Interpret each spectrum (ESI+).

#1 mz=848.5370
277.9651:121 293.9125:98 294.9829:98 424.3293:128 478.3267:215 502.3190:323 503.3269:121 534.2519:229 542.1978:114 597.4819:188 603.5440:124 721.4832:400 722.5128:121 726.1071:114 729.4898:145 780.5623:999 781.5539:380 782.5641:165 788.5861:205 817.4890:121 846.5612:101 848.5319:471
Tentative composition C45H80NNaO10P+. This ion alone may not settle the call. Elutes at 5.8 min.

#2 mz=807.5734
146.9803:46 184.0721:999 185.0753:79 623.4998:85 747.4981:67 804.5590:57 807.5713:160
Probably PC 38:6, C46H80NO8P, as [M+H]+. The selected precursor is its M+1 isotope peak. Elutes at 5.9 min.

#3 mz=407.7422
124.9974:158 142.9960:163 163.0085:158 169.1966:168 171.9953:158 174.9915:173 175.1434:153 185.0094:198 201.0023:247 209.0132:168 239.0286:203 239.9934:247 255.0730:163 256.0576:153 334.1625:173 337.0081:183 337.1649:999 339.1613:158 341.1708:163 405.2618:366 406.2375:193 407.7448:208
Small ions: 169.1966 C12H25+, 142.9960 C5H3O5+. No confident formula. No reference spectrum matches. Elutes at 6.0 min.

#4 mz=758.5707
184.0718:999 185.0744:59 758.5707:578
Tentatively the lipid PC 34:2 (C42H80NO8P, [M+H]+). Elutes at 6.0 min.
Fragment ions: 184.0718: C5H15NO4P+; 758.5707: C42H81NO8P+ precursor

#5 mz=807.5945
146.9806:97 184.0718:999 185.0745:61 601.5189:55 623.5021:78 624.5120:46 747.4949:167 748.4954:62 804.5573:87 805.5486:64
Tentative composition C46H84N2O7P+. This ion alone may not settle the call. Elutes at 6.0 min.
Fragment ions: 184.0718: C5H15NO4P+

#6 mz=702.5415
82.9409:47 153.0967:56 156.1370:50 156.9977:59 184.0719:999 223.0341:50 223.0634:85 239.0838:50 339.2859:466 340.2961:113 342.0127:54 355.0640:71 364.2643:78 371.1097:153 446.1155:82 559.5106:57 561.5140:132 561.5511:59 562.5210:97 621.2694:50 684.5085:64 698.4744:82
Tentative composition C39H77NO7P+. Class: Glycerophospholipids. Elutes at 6.1 min.
Fragment ions: 156.1370: C9H18NO+; 184.0719: C5H15NO4P+; 223.0341: C7H12O6P+; 339.2859: C21H39O3+; 559.5106: C37H67O3+; 562.5210: C36H68NO3+

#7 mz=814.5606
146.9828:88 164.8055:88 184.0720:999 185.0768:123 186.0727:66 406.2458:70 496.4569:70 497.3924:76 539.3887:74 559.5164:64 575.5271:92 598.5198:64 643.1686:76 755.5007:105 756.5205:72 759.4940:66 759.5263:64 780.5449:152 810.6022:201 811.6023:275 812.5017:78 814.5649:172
Tentative composition C44H81NO10P+. Elutes at 6.1 min.
Fragment ions: 146.9828: C4H4O4P+; 184.0720: C5H15NO4P+; 496.4569: C34H58NO+; 497.3924: C26H58O6P+; 598.5198: C39H68NO3+; 756.5205: C41H75NO9P+ loss of C3H6O; 814.5649: C44H81NO10P+ precursor

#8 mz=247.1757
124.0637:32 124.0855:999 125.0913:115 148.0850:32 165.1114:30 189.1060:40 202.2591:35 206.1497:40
Candidate ion formulas, none certain: C10H23N4O3+, score 0.09. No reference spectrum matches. Elutes at 6.2 min.

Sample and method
Sample origin: Homo sapiens
Mass spectrometer: maXis
Preparation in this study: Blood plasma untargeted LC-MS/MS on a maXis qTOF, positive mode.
Sample metadata: clinical group: after antibiotics; time: 060 min after dosing; material: blood plasma; treatment: probe drugs (omeprazole, dextromethorphan, caffeine, midazolam); method: LC-MS/MS positive mode maXis
Project: INN - Drug Metabolism Blood
